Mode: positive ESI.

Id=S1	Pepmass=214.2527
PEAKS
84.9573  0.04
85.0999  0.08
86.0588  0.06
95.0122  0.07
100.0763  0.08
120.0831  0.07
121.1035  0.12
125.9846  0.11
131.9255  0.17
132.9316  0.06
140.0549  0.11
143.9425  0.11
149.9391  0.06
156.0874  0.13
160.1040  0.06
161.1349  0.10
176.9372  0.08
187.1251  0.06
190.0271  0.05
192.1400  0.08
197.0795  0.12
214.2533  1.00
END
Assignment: Ion formula C14H32N+; adduct and structure open. Elutes at 4.0 min.

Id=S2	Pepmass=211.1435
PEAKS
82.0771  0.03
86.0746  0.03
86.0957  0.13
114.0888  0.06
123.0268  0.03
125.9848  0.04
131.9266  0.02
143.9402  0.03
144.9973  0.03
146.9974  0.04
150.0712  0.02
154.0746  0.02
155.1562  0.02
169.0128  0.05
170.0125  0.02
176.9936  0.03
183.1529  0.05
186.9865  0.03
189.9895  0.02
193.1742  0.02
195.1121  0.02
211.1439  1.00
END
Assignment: Tentatively Cyclo(proline-leucine), CC(C)CC1NC(=O)C2CCCN2C1=O or a related isomer (C11H18N2O2, [M+H]+). Elutes at 4.1 min.

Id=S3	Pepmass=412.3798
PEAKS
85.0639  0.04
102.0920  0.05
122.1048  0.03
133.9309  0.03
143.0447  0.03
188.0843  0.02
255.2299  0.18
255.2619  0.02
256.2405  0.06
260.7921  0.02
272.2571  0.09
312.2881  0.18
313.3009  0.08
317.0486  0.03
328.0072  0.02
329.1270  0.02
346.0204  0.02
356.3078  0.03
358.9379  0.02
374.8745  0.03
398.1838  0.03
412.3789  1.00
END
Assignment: Ion formula probably C25H50NO3+. Elutes at 4.5 min.

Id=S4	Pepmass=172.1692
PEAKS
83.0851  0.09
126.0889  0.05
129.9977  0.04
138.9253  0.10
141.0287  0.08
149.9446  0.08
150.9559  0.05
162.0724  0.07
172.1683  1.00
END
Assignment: Ion formula probably C10H22NO+. Elutes at 4.6 min.

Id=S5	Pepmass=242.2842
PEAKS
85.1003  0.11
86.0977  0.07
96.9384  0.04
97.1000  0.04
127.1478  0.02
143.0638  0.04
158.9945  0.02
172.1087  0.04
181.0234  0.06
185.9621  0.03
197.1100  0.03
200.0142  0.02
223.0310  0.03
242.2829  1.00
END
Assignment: Ion formula C16H36N+; adduct and structure open. Elutes at 4.6 min.

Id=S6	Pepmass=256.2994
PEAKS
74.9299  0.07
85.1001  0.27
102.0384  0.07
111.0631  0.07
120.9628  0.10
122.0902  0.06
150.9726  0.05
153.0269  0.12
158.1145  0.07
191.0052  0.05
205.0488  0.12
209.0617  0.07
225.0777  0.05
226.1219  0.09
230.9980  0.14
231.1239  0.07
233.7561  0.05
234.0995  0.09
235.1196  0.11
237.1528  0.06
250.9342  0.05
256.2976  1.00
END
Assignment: Ion formula probably C17H38N+. Elutes at 4.9 min.

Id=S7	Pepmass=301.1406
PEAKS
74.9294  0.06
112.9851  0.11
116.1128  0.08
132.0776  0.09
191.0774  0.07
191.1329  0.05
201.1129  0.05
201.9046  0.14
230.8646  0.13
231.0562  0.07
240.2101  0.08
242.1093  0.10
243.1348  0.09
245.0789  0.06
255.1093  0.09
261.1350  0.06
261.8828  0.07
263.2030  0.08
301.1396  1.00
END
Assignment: Ion formula probably C16H22NaO4+. This scan alone may not settle the call. Elutes at 5.0 min.

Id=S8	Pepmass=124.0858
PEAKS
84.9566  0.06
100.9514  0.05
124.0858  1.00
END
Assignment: Ion formula probably C6H10N3+. This scan alone may not settle the call. Elutes at 5.1 min.

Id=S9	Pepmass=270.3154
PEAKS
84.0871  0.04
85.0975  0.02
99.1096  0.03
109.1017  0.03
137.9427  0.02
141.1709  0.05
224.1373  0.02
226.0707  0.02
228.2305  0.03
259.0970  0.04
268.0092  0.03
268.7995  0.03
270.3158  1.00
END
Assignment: Ion formula C18H40N+; adduct and structure open. Elutes at 5.2 min.

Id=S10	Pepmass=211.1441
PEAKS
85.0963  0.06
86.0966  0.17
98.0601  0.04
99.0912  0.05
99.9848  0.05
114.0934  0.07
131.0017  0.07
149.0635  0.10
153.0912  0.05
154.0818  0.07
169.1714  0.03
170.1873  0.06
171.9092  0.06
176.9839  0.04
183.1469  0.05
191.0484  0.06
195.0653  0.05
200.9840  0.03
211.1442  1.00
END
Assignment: C11H19N2O2+; most likely C11H18N2O2 as [M+H]+. No structure assigned. Elutes at 5.4 min.

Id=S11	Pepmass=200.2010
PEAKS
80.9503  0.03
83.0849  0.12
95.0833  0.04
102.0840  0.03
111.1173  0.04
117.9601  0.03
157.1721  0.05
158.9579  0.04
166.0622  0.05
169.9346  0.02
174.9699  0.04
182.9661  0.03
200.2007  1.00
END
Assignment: Ion formula probably C12H26NO+. Elutes at 5.5 min.

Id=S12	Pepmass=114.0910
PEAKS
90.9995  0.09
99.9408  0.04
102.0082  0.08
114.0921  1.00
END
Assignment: Ion formula C6H12NO+; adduct and structure open. Elutes at 5.5 min.

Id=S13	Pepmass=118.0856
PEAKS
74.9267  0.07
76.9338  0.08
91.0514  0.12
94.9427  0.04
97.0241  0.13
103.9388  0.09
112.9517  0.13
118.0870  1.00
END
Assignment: Ion formula probably C5H12NO2+. Elutes at 5.8 min.

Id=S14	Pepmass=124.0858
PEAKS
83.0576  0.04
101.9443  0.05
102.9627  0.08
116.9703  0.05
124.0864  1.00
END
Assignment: Ion formula probably C6H10N3+. This scan alone may not settle the call. Elutes at 6.3 min.

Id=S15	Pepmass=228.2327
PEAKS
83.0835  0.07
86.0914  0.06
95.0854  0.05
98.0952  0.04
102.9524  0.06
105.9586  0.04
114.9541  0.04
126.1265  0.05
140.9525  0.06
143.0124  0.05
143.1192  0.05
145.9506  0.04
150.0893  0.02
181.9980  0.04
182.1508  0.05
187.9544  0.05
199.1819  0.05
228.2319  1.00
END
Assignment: Ion formula probably C14H30NO+. Elutes at 6.3 min.

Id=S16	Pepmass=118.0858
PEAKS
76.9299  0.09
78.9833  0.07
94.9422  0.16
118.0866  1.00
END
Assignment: Ion formula probably C5H12NO2+. Elutes at 6.4 min.

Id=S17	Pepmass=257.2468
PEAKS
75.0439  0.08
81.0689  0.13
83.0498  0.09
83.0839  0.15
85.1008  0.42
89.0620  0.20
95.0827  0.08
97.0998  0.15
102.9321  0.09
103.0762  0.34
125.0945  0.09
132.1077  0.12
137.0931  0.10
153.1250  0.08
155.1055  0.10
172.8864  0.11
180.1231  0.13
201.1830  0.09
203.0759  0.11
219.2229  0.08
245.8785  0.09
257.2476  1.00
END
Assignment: Ion formula C16H33O2+; adduct and structure open. Elutes at 6.7 min.

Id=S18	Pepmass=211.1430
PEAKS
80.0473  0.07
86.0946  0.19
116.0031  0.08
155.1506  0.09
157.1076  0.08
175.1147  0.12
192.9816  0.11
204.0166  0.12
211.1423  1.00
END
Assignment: Ion formula C11H19N2O2+; adduct and structure open. This scan alone may not settle the call. Elutes at 6.7 min.

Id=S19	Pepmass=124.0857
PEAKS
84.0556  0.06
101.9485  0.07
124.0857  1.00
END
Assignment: Likely inorganic or metal-containing ion. This scan alone may not settle the call. Confidence 0.60. Elutes at 6.8 min.

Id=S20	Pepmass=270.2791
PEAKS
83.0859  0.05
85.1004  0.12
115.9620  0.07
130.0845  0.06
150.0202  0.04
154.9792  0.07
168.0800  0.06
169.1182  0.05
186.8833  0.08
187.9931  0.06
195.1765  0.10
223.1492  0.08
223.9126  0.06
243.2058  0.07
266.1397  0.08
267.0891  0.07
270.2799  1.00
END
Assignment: Ion formula probably C17H36NO+. Elutes at 6.8 min.

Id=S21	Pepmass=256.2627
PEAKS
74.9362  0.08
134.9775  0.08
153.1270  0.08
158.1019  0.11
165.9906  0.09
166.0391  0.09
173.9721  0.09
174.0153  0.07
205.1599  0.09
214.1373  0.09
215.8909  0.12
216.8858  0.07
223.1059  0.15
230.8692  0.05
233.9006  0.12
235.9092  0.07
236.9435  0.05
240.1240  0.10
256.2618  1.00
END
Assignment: Ion formula C16H34NO+; adduct and structure open. This scan alone may not settle the call. Elutes at 7.1 min.

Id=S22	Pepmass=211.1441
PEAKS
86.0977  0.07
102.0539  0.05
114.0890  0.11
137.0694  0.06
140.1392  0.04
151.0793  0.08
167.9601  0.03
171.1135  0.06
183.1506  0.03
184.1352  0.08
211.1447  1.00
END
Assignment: Ion formula C11H19N2O2+; adduct and structure open. This scan alone may not settle the call. Elutes at 7.3 min.

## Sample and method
Source given for the study: Homo sapiens
Instrument: maXis
Method: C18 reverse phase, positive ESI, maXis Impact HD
Medium: reinforced clostridial medium
Strain: Streptococcus sp. SR1
Extract: SPE, 100% methanol elution
Setting: aerobic
Material: culture supernatant
Project: HMP cultures full set
